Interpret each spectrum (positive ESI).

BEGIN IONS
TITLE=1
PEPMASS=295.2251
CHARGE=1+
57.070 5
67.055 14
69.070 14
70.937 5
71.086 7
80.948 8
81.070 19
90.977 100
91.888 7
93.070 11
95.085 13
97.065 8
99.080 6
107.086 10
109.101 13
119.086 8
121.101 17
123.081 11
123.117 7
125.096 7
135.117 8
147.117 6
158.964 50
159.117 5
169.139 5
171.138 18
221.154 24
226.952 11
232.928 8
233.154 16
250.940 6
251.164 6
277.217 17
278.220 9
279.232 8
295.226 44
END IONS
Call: By mass alone: 171.138 C10H19O2+, 135.117 C10H15+, 123.117 C9H15+, 123.081 C8H11O+, 121.101 C9H13+, 119.086 C9H11+, 109.101 C8H13+, 107.086 C8H11+, 99.080 C6H11O+, 97.065 C6H9O+, 95.085 C7H11+, 93.070 C7H9+, 81.070 C6H9+, 71.086 C5H11+, 69.070 C5H9+, 67.055 C5H7+. tR 265 s.

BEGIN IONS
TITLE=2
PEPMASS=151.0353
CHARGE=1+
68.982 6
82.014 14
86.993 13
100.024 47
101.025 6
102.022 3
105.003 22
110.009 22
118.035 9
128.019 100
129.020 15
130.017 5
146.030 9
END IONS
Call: Likely magnesium adduct ion: MgC5H7N2O2+. tR 273 s.

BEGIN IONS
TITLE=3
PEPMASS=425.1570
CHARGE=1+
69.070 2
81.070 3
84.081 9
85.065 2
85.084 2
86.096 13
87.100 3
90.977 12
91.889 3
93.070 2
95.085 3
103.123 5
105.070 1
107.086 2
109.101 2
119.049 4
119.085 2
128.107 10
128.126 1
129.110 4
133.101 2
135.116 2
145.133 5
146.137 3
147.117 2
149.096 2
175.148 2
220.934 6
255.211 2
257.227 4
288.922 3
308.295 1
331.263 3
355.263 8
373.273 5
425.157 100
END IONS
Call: By mass alone: 149.096 C10H13O+, 147.117 C11H15+, 145.133 C7H17N2O+, 135.116 C10H15+, 133.101 C10H13+, 128.107 C7H14NO+, 119.085 C9H11+, 109.101 C8H13+, 107.086 C8H11+, 105.070 C8H9+, 103.123 C5H15N2+, 95.085 C7H11+, 93.070 C7H9+, 86.096 C5H12N+, 85.065 C5H9O+, 84.081 C5H10N+, 81.070 C6H9+, 69.070 C5H9+. tR 263 s.

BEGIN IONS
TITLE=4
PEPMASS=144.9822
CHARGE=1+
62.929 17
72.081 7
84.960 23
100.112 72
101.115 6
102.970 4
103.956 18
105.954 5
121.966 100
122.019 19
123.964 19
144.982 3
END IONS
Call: Reads as inorganic or metal-containing ion. tR 274 s.

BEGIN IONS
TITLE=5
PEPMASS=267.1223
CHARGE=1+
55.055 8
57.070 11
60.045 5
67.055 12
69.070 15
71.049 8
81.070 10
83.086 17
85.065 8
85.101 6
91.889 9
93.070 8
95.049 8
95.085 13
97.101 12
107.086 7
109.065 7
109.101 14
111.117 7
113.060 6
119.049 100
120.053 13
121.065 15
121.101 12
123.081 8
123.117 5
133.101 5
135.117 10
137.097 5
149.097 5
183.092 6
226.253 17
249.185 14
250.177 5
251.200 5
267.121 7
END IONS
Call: C14H19O5+; most likely C14H18O5 as [M+H]+. No structure assigned. Likely class: Benzene and substituted derivatives. tR 276 s.
Peak formulas, by exact mass: 267.121 C14H19O5+ (precursor); 149.097 C10H13O+; 137.097 C9H13O+; 135.117 C10H15+; 133.101 C10H13+; 123.117 C9H15+; 123.081 C8H11O+; 121.101 C9H13+; 121.065 C8H9O+; 119.049 C8H7O+; 113.060 C6H9O2+; 111.117 C8H15+; 109.101 C8H13+; 109.065 C7H9O+; 107.086 C8H11+; 97.101 C7H13+; 95.085 C7H11+; 95.049 C6H7O+; 93.070 C7H9+; 85.101 C6H13+; 85.065 C5H9O+; 83.086 C6H11+; 81.070 C6H9+; 71.049 C4H7O+; 69.070 C5H9+; 67.055 C5H7+; 57.070 C4H9+; 55.055 C4H7+

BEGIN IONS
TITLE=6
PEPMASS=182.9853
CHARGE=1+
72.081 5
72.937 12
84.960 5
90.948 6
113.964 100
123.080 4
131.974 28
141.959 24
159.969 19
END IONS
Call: Reads as inorganic or metal-containing ion. tR 271 s.

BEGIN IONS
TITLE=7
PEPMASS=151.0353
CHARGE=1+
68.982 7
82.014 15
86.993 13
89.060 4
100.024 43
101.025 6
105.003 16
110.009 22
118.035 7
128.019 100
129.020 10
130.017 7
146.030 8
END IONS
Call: Likely magnesium adduct ion: MgC5H7N2O2+. tR 261 s.

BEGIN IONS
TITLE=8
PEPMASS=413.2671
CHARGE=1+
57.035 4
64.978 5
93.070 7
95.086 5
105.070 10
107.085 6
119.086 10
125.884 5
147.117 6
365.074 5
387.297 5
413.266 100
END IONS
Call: C24H38NaO4+; most likely C24H38O4 as [M+Na]+. No structure assigned. A better scan would help confirm this. tR 271 s.
Possible structures for C24H38O4 [M+Na]+ (probability): CC(CCC(=O)O)C1CCC2C3CC(=O)C4CC(O)CCC4(C)C3CCC12C 0.06; 3alpha,7beta-Dihydroxy-5beta-chol-22-en-24-oic Acid, CC(C=CC(=O)O)C1CCC2C3C(O)CC4CC(O)CCC4(C)C3CCC12C 0.05; 12alpha-hydroxy-3-oxo-5beta-cholan-24-oate, CC(CCC(=O)O)C1CCC2C3CCC4CC(=O)CCC4(C)C3CC(O)C12C 0.03; other 0.86
Peak formulas, by exact mass: 413.266 C24H38NaO4+ (precursor); 147.117 C11H15+; 119.086 C9H11+; 107.085 C8H11+; 105.070 C8H9+; 95.086 C7H11+; 93.070 C7H9+

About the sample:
Organism: Homo sapiens
MS platform: Q Exactive
Method: positive mode, Q Exactive
Material: stool
Clinical group: schizophrenia
Data set: Schizophrenia and aging study
